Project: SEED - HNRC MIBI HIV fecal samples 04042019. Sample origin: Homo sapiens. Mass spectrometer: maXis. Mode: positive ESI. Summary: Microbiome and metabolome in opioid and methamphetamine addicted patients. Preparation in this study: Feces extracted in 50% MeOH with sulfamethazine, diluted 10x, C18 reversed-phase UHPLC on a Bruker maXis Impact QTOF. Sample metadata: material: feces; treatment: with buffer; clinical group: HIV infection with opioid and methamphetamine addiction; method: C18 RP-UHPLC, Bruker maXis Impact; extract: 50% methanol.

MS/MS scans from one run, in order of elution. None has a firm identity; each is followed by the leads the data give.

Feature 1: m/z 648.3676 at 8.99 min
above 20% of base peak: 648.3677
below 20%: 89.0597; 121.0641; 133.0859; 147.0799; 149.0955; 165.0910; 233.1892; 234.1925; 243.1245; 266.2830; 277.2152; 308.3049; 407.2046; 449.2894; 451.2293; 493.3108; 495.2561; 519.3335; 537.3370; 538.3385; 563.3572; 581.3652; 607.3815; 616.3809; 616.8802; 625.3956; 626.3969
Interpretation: Fragments with one fitting formula: 165.0910 C10H13O2+, 149.0955 C10H13O+, 133.0859 C6H13O3+, 89.0597 C4H9O2+. Commonly read as 133.0859 (polyethylene glycol unit), 89.0597 (polyethylene glycol unit), though other structures fit.

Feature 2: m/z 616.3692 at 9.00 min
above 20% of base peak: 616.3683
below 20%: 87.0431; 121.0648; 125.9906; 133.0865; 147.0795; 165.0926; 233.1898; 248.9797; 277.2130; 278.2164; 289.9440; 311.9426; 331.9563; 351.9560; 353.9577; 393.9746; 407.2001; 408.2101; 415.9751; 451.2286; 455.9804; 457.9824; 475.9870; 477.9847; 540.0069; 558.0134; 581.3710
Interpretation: Fragments with one fitting formula: 121.0648 C8H9O+, 87.0431 C4H7O2+.

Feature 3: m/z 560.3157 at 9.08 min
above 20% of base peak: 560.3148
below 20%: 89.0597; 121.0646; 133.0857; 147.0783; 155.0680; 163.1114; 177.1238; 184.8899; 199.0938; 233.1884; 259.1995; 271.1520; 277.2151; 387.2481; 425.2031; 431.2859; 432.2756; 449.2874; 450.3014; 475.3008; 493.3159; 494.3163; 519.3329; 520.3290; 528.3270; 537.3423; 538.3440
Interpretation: Fragments with one fitting formula: 163.1114 C11H15O+, 133.0857 C6H13O3+, 121.0646 C8H9O+, 89.0597 C4H9O2+.
